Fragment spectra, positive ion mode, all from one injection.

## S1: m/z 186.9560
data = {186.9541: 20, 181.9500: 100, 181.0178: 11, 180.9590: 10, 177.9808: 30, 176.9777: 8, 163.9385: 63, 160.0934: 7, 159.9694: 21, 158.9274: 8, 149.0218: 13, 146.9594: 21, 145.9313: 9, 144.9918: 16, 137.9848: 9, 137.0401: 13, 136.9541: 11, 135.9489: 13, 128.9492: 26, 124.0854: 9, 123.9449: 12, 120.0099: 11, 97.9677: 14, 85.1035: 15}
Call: Likely inorganic or metal-containing ion. Estimated probability 0.65. It comes off at 1.2 min.

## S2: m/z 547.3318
data = {547.3315: (20, "C24H51O13+ (precursor)"), 503.3047: 3, 353.2172: 3, 309.1858: 3, 265.1645: (7, "C12H25O6+ (*CCOCCOCCOCCOCCOCCO)"), 221.1367: (13, "C10H21O5+ (*CCOCCOCCOCCOCCO)"), 219.1237: 4, 178.1159: 4, 177.1107: 44, 175.0981: 4, 134.0873: 6, 133.0853: (100, "C6H13O3+ (*CCOCCOCCO)"), 131.0696: (11, "C6H11O3+"), 107.0692: (7, "C4H11O3+ (*OCCOCCO)"), 89.0598: (99, "C4H9O2+ (*CCOCCO)"), 87.0448: (8, "C4H7O2+")}
Call: [M+H]+ of C24H50O13, probably dodecaethylene glycol, OCCOCCOCCOCCOCCOCCOCCOCCOCCOCCOCCOCCO. Estimated probability 0.70. It comes off at 1.4 min.
Ranked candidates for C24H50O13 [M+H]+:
- dodecaethylene glycol, OCCOCCOCCOCCOCCOCCOCCOCCOCCOCCOCCOCCO 70%
- none of these 30%

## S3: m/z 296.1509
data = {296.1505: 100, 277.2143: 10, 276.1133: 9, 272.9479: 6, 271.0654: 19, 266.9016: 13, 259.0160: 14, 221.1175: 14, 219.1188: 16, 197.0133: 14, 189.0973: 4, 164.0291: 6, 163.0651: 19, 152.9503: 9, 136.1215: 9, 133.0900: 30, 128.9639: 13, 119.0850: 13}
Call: Losses from the precursor: C2H5NO2 to 221.1175. Low-mass fragments fit 119.0850 C9H11+. It comes off at 1.4 min.

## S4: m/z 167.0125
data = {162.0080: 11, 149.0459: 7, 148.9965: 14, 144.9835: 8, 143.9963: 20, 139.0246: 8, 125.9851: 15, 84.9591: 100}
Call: Likely inorganic or metal-containing ion. Estimated probability 0.80. It comes off at 1.4 min.

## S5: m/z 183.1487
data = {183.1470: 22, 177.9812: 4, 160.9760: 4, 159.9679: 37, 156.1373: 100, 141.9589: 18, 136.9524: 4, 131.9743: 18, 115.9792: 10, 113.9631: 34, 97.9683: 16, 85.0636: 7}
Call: Likely formula C10H18N2O ([M+H]+, ion C10H19N2O+). Much of the strong signal is not assigned to this ion. It comes off at 1.3 min.

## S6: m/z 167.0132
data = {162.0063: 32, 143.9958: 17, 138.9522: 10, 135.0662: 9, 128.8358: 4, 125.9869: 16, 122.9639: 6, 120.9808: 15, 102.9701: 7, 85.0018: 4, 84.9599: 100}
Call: Likely inorganic or metal-containing ion. Estimated probability 0.80. It comes off at 1.3 min.

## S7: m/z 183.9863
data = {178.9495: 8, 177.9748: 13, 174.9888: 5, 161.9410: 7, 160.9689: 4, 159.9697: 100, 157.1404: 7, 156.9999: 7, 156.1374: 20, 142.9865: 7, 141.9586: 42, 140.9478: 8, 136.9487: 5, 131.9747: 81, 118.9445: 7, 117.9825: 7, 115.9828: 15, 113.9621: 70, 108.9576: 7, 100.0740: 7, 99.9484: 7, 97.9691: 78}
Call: Likely inorganic or metal-containing ion. Estimated probability 0.80. It comes off at 1.2 min.

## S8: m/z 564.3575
data = {564.3543: (56, "C24H54NO13+ (precursor)"), 549.3394: 11, 548.3332: 15, 547.3282: (100, "C24H51O13+"), 507.2736: 10, 481.2622: 11, 459.2662: 11, 409.7219: 11, 401.0191: 20, 388.2484: 12, 364.7256: 10, 343.1356: 11, 327.1965: 10, 309.1854: (10, "C21H25O2+"), 303.0863: 12, 219.1156: (12, "C17H15+"), 193.8900: 11, 177.1112: (83, "C8H17O4+ (*CCOCCOCCOCCO)"), 165.1104: 12, 149.1289: 12, 134.0900: 13, 133.0865: (57, "C6H13O3+ (*CCOCCOCCO)"), 123.1174: (12, "C9H15+"), 111.0716: 10, 103.0384: (9, "C4H7O3+"), 90.0624: 10, 89.0587: (51, "C4H9O2+ (*CCOCCO)"), 87.0443: (15, "C4H7O2+")}
Call: [M+NH4]+ of C24H50O13, probably dodecaethylene glycol, OCCOCCOCCOCCOCCOCCOCCOCCOCCOCCOCCOCCO. Class: Organooxygen compounds. Estimated probability 0.85. It comes off at 1.2 min.
Ranked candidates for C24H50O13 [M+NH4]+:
- dodecaethylene glycol, OCCOCCOCCOCCOCCOCCOCCOCCOCCOCCOCCOCCO 85%
- none of these 15%

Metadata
Sample origin: Homo sapiens
Mass spectrometer: maXis
Material: feces (swab extract)
Extract: 90% ethanol-water
Title: AMG Veg 500 09222016
Accession: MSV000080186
